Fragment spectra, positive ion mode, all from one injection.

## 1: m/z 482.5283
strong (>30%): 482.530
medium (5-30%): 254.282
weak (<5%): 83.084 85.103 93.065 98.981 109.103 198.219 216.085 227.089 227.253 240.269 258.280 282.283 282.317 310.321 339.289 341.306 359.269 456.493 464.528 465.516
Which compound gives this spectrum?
Low-mass fragments fit 109.103 C8H13+. Observed at 296 s.

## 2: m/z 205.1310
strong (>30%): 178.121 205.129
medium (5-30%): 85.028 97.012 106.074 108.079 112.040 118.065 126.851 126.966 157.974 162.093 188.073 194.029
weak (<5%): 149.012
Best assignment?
Precursor loses HCN to 178.121. Observed at 165 s.

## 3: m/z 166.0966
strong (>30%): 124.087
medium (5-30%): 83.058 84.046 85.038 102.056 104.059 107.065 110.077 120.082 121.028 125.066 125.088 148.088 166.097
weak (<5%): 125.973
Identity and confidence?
Ion C8H12N3O+, likely [M+H]+ of C8H11N3O; structure open. This scan alone may not settle the call. Observed at 271 s.
Chance of each structure for C8H11N3O [M+H]+: 0.07 N-(2,5-dimethylpyrimidin-4-yl)acetamide, CC(=O)Nc1nc(C)ncc1C (in silico); 0.03 CC(=O)Nc1cnc(C)nc1C (in silico); 0.03 CC(=O)Nc1nc(C)cnc1C (in silico); 0.87 something else
Assigned peaks: 166.097 precursor; 148.088 C8H10N3+ (loss of H2O); 124.087 C6H10N3+ (loss of C2H2O)

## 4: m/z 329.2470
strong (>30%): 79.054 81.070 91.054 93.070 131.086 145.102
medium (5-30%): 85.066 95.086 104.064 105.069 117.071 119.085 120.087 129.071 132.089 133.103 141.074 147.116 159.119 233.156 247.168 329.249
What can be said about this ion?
Tentative composition C22H33O2+. Observed at 245 s.
Chance of each structure for C22H32O2 [M+H]+: 0.10 CC12CCC(O)CC1CCC1C2CCC23CC(=O)C=CC2CCC13; 0.08 C#CC1(O)CCC2(C)C3CCC4(C)C(=O)CCC4C3CCC2(C)C1; 0.82 something else
Assigned peaks: 329.249 precursor; 247.168 C16H23O2+ (loss of C6H10); 233.156 C15H21O2+ (loss of C7H12); 147.116 C11H15+ (loss of C11H18O2); 145.102 C11H13+ (loss of C11H20O2); 133.103 C10H13+ (loss of C12H20O2); 131.086 C10H11+ (loss of C12H22O2); 129.071 C10H9+; 119.085 C9H11+; 117.071 C9H9+; 105.069 C8H9+; 95.086 C7H11+; 93.070 C7H9+; 91.054 C7H7+; 85.066 C5H9O+; 81.070 C6H9+; 79.054 C6H7+

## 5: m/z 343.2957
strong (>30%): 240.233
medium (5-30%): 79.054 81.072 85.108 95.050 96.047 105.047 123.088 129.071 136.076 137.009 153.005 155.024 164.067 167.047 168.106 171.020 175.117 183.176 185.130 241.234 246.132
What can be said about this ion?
Tentative composition C19H39N2O3+. Observed at 180 s.
Assigned peaks: 240.233 C15H30NO+ (loss of C4H9NO2); 185.130 C9H17N2O2+ (loss of C10H22O); 183.176 C12H23O+ (loss of C7H16N2O2); 136.076 C8H10NO+; 129.071 C10H9+; 95.050 C6H7O+; 79.054 C6H7+

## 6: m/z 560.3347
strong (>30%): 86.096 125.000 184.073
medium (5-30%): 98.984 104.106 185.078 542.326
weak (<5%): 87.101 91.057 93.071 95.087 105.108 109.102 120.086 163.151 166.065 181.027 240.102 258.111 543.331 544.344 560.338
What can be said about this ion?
Ion C28H51NO8P+, likely [M+H]+ of C28H50NO8P; structure open. Class: Glycerophospholipids. Observed at 192 s.
Assigned peaks: 560.338 precursor; 542.326 C28H49NO7P+ (loss of H2O); 184.073 C5H15NO4P+; 125.000 C2H6O4P+; 104.106 C5H14NO+; 98.984 H4O4P+; 95.087 C7H11+; 86.096 C5H12N+

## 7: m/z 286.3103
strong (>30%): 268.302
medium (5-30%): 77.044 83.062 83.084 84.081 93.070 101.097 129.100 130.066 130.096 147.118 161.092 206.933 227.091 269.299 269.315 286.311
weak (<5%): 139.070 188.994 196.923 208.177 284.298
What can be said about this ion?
Likely the lipid SPB 18:0;O (C18H39NO, [M+H]+). Observed at 202 s.
Assigned peaks: 286.311 precursor; 268.302 C18H38N+ (loss of H2O); 101.097 C6H13O+ (loss of C12H27N); 84.081 C5H10N+; 83.084 C6H11+

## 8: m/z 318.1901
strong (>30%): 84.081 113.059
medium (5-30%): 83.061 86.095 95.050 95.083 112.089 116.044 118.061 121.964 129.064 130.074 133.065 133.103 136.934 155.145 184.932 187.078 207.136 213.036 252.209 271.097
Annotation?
Tentative composition C15H28NO6+. This scan alone may not settle the call. Observed at 192 s.

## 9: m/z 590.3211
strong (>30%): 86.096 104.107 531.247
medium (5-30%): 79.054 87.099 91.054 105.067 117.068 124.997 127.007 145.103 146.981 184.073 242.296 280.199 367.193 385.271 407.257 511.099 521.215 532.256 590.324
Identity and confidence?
Tentatively the lipid LPC 22:6 (C30H50NO7P, [M+Na]+). Observed at 206 s.
Assigned peaks: 590.324 precursor; 531.247 C27H41NaO7P+ (loss of C3H9N); 146.981 C2H5NaO4P+; 104.107 C5H14NO+; 91.054 C7H7+; 86.096 C5H12N+; 79.054 C6H7+

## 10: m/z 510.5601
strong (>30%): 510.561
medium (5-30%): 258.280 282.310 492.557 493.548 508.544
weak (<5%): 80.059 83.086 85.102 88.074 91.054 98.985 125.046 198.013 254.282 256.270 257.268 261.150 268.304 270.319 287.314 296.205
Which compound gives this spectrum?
Tentative composition C34H72NO+. This scan alone may not settle the call. Observed at 313 s.

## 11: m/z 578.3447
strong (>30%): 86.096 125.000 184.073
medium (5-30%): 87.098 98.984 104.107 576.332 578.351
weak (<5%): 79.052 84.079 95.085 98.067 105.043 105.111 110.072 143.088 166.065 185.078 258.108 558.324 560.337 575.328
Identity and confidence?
Likely the lipid PC 20:2;O (C28H52NO9P, [M+H]+). Observed at 181 s.
Assigned peaks: 578.351 precursor; 184.073 C5H15NO4P+; 125.000 C2H6O4P+; 104.107 C5H14NO+; 98.984 H4O4P+; 86.096 C5H12N+

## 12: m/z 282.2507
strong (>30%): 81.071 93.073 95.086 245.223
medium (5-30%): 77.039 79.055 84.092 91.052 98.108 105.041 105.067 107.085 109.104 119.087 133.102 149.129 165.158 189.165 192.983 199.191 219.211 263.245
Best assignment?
Ion formula C18H33O2+; adduct and structure open. What was isolated is the M+1 isotope of that ion. Observed at 217 s.

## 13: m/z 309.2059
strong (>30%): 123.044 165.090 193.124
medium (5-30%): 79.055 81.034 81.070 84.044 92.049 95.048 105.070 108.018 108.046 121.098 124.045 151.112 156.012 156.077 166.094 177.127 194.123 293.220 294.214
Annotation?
Tentative composition C18H29O4+. Observed at 208 s.
Chance of each structure for C18H28O4 [M+H]+: 0.14 CCC(C)(C)C(=O)OC12CC3CC(C)(C1)CC(C)(C2)C(=O)O3; 0.86 something else
Assigned peaks: 193.124 C12H17O2+ (loss of C6H12O2); 177.127 C12H17O+ (loss of C6H12O3); 165.090 C10H13O2+ (loss of C8H16O2); 151.112 C10H15O+ (loss of C8H14O3); 123.044 C7H7O2+ (loss of C11H22O2); 105.070 C8H9+; 95.048 C6H7O+; 81.070 C6H9+; 81.034 C5H5O+; 79.055 C6H7+

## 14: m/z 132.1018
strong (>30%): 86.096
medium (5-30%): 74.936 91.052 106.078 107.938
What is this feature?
Ion C6H14NO2+, likely [M+H]+ of C6H13NO2; structure open. Class: Carboxylic acids and derivatives. Observed at 186 s.
Chance of each structure for C6H13NO2 [M+H]+: 0.36 Leucine, CC(C)CC(N)C(=O)O; 0.04 Isoleucine, CCC(C)C(N)C(=O)O; 0.60 something else
Assigned peaks: 86.096 C5H12N+ (loss of CH2O2)

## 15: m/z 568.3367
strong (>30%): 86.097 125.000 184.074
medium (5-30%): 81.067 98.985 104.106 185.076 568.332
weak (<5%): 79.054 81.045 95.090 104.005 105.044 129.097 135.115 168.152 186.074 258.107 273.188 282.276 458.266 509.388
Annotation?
Ion C30H51NO7P+, likely [M+H]+ of C30H50NO7P; structure open. Class: Glycerophospholipids. Observed at 250 s.
Assigned peaks: 184.074 C5H15NO4P+; 135.115 C10H15+; 125.000 C2H6O4P+; 104.106 C5H14NO+; 98.985 H4O4P+; 86.097 C5H12N+

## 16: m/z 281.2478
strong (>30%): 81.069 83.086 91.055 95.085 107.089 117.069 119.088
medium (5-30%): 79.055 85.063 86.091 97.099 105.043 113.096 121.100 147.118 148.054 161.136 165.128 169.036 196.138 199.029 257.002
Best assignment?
Ion formula C18H33O2+; adduct and structure open. Much of the strong signal is not assigned to this ion. Observed at 220 s.

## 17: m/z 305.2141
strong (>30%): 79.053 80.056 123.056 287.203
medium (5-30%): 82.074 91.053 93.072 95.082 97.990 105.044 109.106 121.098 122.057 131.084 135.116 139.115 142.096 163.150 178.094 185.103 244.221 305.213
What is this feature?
Precursor loses H2O to 287.203. Observed at 192 s.

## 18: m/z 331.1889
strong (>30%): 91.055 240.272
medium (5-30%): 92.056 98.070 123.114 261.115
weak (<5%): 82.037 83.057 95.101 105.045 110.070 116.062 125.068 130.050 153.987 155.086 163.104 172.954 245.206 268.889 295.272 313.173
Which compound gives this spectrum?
Tentative composition C18H28NaO4+. Another ion of the same compound would help confirm this. Observed at 210 s.
Assigned peaks: 155.086 C12H11+ (loss of C6H17NaO4); 91.055 C7H7+

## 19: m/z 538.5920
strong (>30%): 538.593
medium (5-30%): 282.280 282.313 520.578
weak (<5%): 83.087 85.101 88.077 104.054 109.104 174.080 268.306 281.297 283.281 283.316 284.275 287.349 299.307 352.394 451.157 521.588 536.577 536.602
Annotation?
Tentative composition C36H76NO+. Observed at 340 s.

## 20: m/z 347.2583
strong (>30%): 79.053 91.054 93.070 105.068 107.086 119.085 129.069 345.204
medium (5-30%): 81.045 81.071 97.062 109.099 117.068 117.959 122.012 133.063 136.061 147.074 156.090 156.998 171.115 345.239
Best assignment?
Tentative composition C22H35O3+. Observed at 232 s.
Assigned peaks: 129.069 C10H9+; 119.085 C9H11+; 107.086 C8H11+; 105.068 C8H9+; 93.070 C7H9+; 91.054 C7H7+; 81.071 C6H9+; 79.053 C6H7+

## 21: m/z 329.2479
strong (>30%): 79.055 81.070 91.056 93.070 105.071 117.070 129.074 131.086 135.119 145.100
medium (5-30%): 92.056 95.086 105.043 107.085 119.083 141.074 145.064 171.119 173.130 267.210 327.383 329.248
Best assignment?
Candidate ion formulas, none certain: C22H33O2+, score 0.61. Under C22H33O2+: main product ions: 267.210 C20H27+, 145.064 C10H9O+, 135.119 C10H15+, 131.086 C10H11+, 117.070 C9H9+, 107.085 C8H11+, 105.071 C8H9+, 95.086 C7H11+, 93.070 C7H9+, 91.056 C7H7+, 81.070 C6H9+, 79.055 C6H7+. Observed at 221 s.

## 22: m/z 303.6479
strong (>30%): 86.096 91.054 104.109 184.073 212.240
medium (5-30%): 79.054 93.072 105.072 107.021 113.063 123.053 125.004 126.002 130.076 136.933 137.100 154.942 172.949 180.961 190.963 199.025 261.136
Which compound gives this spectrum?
Low-mass fragments fit 86.096 C5H12N+. Observed at 205 s.

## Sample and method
The study covers: Mus musculus, Trypanosoma cruzi
MS platform: maXis
Study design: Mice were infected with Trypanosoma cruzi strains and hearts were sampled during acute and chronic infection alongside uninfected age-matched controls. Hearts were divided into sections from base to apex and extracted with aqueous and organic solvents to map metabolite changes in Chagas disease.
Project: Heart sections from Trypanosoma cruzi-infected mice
